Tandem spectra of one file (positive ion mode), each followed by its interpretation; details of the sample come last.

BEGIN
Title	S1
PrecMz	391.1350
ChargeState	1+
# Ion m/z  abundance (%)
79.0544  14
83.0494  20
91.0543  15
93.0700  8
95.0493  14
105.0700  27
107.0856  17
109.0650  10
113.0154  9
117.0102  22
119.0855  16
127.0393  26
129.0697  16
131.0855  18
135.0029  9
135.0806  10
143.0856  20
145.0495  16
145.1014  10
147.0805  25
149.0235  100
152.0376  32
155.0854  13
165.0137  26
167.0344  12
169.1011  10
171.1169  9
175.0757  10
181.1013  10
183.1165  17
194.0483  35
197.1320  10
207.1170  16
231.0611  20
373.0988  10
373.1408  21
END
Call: By mass alone: 171.1169 C13H15+, 169.1011 C13H13+, 155.0854 C12H11+, 145.1014 C11H13+, 145.0495 C6H9O4+, 143.0856 C11H11+, 135.0806 C9H11O+, 131.0855 C10H11+, 129.0697 C10H9+, 127.0393 C6H7O3+, 119.0855 C9H11+, 109.0650 C7H9O+, 107.0856 C8H11+, 105.0700 C8H9+, 95.0493 C6H7O+, 93.0700 C7H9+, 91.0543 C7H7+, 83.0494 C5H7O+, 79.0544 C6H7+. RT = 2.8 min

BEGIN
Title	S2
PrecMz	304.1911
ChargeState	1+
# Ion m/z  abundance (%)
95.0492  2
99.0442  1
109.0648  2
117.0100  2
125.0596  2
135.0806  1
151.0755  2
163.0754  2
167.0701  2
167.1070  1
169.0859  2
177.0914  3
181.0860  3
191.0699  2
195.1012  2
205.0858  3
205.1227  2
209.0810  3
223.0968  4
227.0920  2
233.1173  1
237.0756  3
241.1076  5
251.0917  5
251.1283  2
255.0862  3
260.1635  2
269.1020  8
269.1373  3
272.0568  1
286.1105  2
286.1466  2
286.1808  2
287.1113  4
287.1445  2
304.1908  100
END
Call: Probably not a sample metabolite as such: calcium adduct ion, CaC12H30N3O3+. Confidence 0.52. RT = 3.8 min

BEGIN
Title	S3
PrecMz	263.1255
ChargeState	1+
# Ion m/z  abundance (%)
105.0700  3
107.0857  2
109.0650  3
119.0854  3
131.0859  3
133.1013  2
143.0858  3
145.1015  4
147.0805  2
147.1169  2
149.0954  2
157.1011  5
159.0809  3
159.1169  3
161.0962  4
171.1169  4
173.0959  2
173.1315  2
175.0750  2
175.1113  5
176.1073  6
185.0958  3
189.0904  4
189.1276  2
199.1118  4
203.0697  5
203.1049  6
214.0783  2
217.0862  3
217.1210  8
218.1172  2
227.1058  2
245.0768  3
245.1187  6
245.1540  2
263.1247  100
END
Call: Tentative composition C13H20NaO4+. Confidence 0.81. RT = 5.2 min.
Peaks:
- 105.0700: C8H9+ loss of C5H11NaO4
- 107.0857: C8H11+ loss of C5H9NaO4
- 109.0650: C7H9O+ loss of C6H11NaO3
- 119.0854: C9H11+ loss of C4H9NaO4
- 131.0859: C10H11+ loss of C3H9NaO4
- 133.1013: C10H13+ loss of C3H7NaO4
- 143.0858: C11H11+ loss of C2H9NaO4
- 145.1015: C11H13+ loss of C2H7NaO4
- 147.0805: C10H11O+ loss of C3H9NaO3
- 147.1169: C11H15+ loss of C2H5NaO4
- 149.0954: C10H13O+ loss of C3H7NaO3
- 157.1011: C12H13+ loss of CH7NaO4
- 159.0809: C11H11O+ loss of C2H9NaO3
- 159.1169: C12H15+ loss of CH5NaO4
- 161.0962: C11H13O+ loss of C2H7NaO3
- 171.1169: C13H15+ loss of H5NaO4
- 173.0959: C12H13O+ loss of CH7NaO3
- 175.0750: C11H11O2+ loss of C2H9NaO2
- 175.1113: C12H15O+ loss of CH5NaO3
- 185.0958: C13H13O+ loss of H7NaO3
- 189.0904: C12H13O2+ loss of CH7NaO2
- 189.1276: C13H17O+ loss of H3NaO3
- 203.1049: C11H16NaO2+ loss of C2H4O2
- 263.1247: precursor

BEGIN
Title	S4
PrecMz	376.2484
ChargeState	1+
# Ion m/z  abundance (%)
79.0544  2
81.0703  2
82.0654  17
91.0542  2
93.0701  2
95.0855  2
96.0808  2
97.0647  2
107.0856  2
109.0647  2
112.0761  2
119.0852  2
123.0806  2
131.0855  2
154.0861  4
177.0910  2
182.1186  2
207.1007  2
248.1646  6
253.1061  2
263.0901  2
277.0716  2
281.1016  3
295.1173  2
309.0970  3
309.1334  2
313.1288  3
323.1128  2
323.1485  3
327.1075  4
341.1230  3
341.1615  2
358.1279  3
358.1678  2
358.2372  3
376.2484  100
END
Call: Likely formula C22H33NO4 ([M+H]+, ion C22H34NO4+). Confidence 0.77. RT = 5.4 min.
Peaks:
- 79.0544: C6H7+
- 81.0703: C6H9+
- 82.0654: C5H8N+
- 91.0542: C7H7+
- 93.0701: C7H9+
- 95.0855: C7H11+
- 96.0808: C6H10N+
- 97.0647: C6H9O+
- 107.0856: C8H11+
- 109.0647: C7H9O+
- 112.0761: C6H10NO+
- 119.0852: C9H11+
- 131.0855: C10H11+
- 154.0861: C8H12NO2+
- 177.0910: C11H13O2+ loss of C11H21NO2
- 182.1186: C10H16NO2+ loss of C12H18O2
- 207.1007: C12H15O3+ loss of C10H19NO
- 248.1646: C15H22NO2+ loss of C7H12O2
- 358.2372: C22H32NO3+ loss of H2O
- 376.2484: precursor

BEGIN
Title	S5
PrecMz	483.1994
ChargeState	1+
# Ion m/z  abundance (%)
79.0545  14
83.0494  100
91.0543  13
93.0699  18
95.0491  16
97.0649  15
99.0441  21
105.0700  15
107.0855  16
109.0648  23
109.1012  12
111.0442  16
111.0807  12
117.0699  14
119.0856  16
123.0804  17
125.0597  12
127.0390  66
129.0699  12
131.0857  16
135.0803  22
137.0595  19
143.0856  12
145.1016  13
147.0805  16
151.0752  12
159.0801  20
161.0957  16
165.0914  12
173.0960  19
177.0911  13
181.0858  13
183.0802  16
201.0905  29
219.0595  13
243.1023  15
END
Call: Formula candidates: C20H36O11P+ (100% of fragment height); C25H32NaO8+ (100% of fragment height); C31H31O3S+ (100% of fragment height). By mass alone: 165.0914 C10H13O2+, 161.0957 C11H13O+, 159.0801 C11H11O+, 145.1016 C11H13+, 143.0856 C11H11+, 135.0803 C9H11O+, 131.0857 C10H11+, 129.0699 C10H9+, 127.0390 C6H7O3+, 125.0597 C7H9O2+, 119.0856 C9H11+, 117.0699 C9H9+, 111.0807 C7H11O+, 111.0442 C6H7O2+, 109.1012 C8H13+, 109.0648 C7H9O+, 107.0855 C8H11+, 105.0700 C8H9+, 99.0441 C5H7O2+, 97.0649 C6H9O+, 95.0491 C6H7O+, 93.0699 C7H9+, 91.0543 C7H7+, 83.0494 C5H7O+, 79.0545 C6H7+. RT = 6.4 min

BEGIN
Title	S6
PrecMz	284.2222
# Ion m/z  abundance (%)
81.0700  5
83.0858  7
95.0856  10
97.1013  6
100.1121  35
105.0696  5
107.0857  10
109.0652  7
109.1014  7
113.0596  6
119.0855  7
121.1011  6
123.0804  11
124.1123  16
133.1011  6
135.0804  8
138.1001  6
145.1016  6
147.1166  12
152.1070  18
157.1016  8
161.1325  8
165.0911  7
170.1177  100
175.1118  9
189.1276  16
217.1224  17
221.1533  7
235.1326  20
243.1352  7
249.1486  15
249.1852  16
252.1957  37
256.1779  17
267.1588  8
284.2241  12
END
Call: Tentative composition C16H30NO3+. Confidence 0.88. RT = 9.3 min.
Peaks:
- 81.0700: C6H9+
- 83.0858: C6H11+
- 95.0856: C7H11+ loss of C9H19NO3
- 97.1013: C7H13+ loss of C9H17NO3
- 100.1121: C6H14N+ loss of C10H16O3
- 105.0696: C8H9+ loss of C8H21NO3
- 107.0857: C8H11+ loss of C8H19NO3
- 109.0652: C7H9O+ loss of C9H21NO2
- 109.1014: C8H13+ loss of C8H17NO3
- 113.0596: C6H9O2+ loss of C10H21NO
- 119.0855: C9H11+ loss of C7H19NO3
- 121.1011: C9H13+ loss of C7H17NO3
- 124.1123: C8H14N+ loss of C8H16O3
- 133.1011: C10H13+ loss of C6H17NO3
- 135.0804: C9H11O+ loss of C7H19NO2
- 145.1016: C11H13+ loss of C5H17NO3
- 147.1166: C11H15+ loss of C5H15NO3
- 152.1070: C9H14NO+ loss of C7H16O2
- 170.1177: C9H16NO2+ loss of C7H14O
- 189.1276: C13H17O+ loss of C3H13NO2
- 221.1533: C14H21O2+ loss of C2H9NO
- 249.1852: C16H25O2+ loss of H2O + NH3
- 252.1957: C15H26NO2+ loss of CH4O
- 284.2241: precursor

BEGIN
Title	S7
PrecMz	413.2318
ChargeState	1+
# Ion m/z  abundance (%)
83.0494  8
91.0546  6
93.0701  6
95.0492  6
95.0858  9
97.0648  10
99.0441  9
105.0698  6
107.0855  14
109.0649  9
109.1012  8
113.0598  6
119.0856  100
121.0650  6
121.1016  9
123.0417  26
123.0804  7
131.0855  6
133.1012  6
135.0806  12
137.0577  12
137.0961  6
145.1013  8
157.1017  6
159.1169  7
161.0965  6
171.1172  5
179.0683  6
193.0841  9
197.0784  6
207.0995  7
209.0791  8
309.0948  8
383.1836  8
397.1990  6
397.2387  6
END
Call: Tentative composition C25H33O5+. Confidence 0.81. RT = 9.7 min.
Peaks:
- 83.0494: C5H7O+
- 91.0546: C7H7+
- 93.0701: C7H9+
- 95.0492: C6H7O+
- 95.0858: C7H11+
- 97.0648: C6H9O+
- 99.0441: C5H7O2+
- 105.0698: C8H9+
- 107.0855: C8H11+
- 109.0649: C7H9O+
- 109.1012: C8H13+
- 113.0598: C6H9O2+
- 119.0856: C9H11+
- 121.0650: C8H9O+
- 121.1016: C9H13+
- 131.0855: C10H11+
- 133.1012: C10H13+
- 135.0806: C9H11O+
- 137.0961: C9H13O+
- 145.1013: C11H13+
- 157.1017: C12H13+
- 159.1169: C12H15+
- 161.0965: C11H13O+
- 171.1172: C13H15+

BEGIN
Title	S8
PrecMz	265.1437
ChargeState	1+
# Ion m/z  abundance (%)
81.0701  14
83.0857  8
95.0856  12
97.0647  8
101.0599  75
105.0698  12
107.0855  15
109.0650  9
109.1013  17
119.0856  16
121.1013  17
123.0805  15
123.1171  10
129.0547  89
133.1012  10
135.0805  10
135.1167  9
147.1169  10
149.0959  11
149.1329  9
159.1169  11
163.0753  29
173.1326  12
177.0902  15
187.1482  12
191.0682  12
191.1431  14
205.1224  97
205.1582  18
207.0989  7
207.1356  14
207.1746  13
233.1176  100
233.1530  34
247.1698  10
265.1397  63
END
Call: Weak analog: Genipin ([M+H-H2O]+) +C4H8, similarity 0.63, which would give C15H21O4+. Formula candidates: C15H21O4+ (86% of fragment height). If C15H21O4+: main product ions: 233.1176 C14H17O3+, 205.1224 C13H17O2+, 191.1431 C13H19O+, 187.1482 C14H19+, 177.0902 C11H13O2+, 173.1326 C13H17+, 163.0753 C10H11O2+, 159.1169 C12H15+, 149.1329 C11H17+, 149.0959 C10H13O+, 147.1169 C11H15+, 135.1167 C10H15+, 135.0805 C9H11O+, 133.1012 C10H13+, 129.0547 C6H9O3+, 123.1171 C9H15+, 121.1013 C9H13+, 119.0856 C9H11+, 109.1013 C8H13+, 109.0650 C7H9O+, 107.0855 C8H11+, 105.0698 C8H9+, 101.0599 C5H9O2+, 97.0647 C6H9O+, 95.0856 C7H11+, 83.0857 C6H11+, 81.0701 C6H9+. Precursor loses CH4O to 233.1176, C2H4O2 to 205.1224, C2H2O3 to 191.1431, C6H10O4 to 119.0856. RT = 10.1 min

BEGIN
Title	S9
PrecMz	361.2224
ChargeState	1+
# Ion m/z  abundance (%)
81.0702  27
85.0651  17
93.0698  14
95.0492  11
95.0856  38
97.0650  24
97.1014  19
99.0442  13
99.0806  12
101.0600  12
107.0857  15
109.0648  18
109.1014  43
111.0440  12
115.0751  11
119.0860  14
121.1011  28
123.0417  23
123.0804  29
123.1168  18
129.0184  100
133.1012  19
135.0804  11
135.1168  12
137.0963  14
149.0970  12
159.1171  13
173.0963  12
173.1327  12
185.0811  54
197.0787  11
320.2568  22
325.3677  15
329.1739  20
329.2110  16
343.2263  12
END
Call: Tentative composition C18H33O7+. Confidence 0.54. RT = 10.6 min.
Peaks:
- 81.0702: C6H9+
- 85.0651: C5H9O+
- 93.0698: C7H9+
- 95.0492: C6H7O+
- 95.0856: C7H11+
- 97.0650: C6H9O+
- 97.1014: C7H13+
- 99.0442: C5H7O2+
- 99.0806: C6H11O+
- 101.0600: C5H9O2+
- 107.0857: C8H11+
- 109.0648: C7H9O+
- 109.1014: C8H13+
- 111.0440: C6H7O2+
- 115.0751: C6H11O2+
- 119.0860: C9H11+
- 121.1011: C9H13+
- 123.1168: C9H15+
- 129.0184: C5H5O4+
- 133.1012: C10H13+
- 135.0804: C9H11O+
- 135.1168: C10H15+
- 137.0963: C9H13O+
- 149.0970: C10H13O+
- 159.1171: C12H15+
- 173.0963: C12H13O+ loss of C6H20O6
- 173.1327: C13H17+ loss of C5H16O7
- 185.0811: C9H13O4+ loss of C9H20O3

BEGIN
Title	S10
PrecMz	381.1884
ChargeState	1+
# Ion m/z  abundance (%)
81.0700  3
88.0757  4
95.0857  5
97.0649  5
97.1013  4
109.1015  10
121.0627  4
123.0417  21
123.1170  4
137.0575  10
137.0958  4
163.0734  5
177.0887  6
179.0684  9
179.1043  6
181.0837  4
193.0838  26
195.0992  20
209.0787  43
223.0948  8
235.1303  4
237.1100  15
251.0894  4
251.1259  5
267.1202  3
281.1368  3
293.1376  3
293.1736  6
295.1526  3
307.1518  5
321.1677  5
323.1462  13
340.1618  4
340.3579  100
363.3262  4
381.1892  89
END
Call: Likely formula C18H30O7 ([M+Na]+, ion C18H30NaO7+). Confidence 0.90. RT = 11.3 min.
Peaks:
- 95.0857: C7H11+
- 97.0649: C6H9O+
- 97.1013: C7H13+
- 109.1015: C8H13+
- 121.0627: C6H10NaO+
- 123.0417: C5H8NaO2+
- 137.0575: C6H10NaO2+
- 163.0734: C8H12NaO2+
- 177.0887: C9H14NaO2+
- 179.0684: C8H12NaO3+
- 179.1043: C9H16NaO2+
- 181.0837: C8H14NaO3+
- 193.0838: C9H14NaO3+ loss of C9H16O4
- 195.0992: C9H16NaO3+ loss of C9H14O4
- 209.0787: C9H14NaO4+ loss of C9H16O3
- 223.0948: C10H16NaO4+ loss of C8H14O3
- 235.1303: C12H20NaO3+ loss of C6H10O4
- 237.1100: C11H18NaO4+ loss of C7H12O3
- 251.0894: C11H16NaO5+ loss of C7H14O2
- 251.1259: C12H20NaO4+ loss of C6H10O3
- 307.1518: C15H24NaO5+ loss of C3H6O2
- 321.1677: C16H26NaO5+ loss of C2H4O2
- 323.1462: C15H24NaO6+ loss of C3H6O
- 381.1892: precursor

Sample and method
Source given for the study: environmental samples
Acquired on: Q Exactive
Study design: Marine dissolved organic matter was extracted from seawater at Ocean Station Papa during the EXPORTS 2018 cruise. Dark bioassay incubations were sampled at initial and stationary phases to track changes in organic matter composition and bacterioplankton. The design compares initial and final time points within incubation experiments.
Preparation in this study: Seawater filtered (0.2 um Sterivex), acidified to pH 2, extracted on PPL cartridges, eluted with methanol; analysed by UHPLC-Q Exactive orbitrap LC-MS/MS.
Run details: material: seawater dissolved organic matter extract; extract: PPL solid-phase extraction, methanol eluate
Project: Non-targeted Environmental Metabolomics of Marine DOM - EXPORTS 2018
Keywords: Metabolomics, DOM, Marine DOM, Phytoplankton
Repository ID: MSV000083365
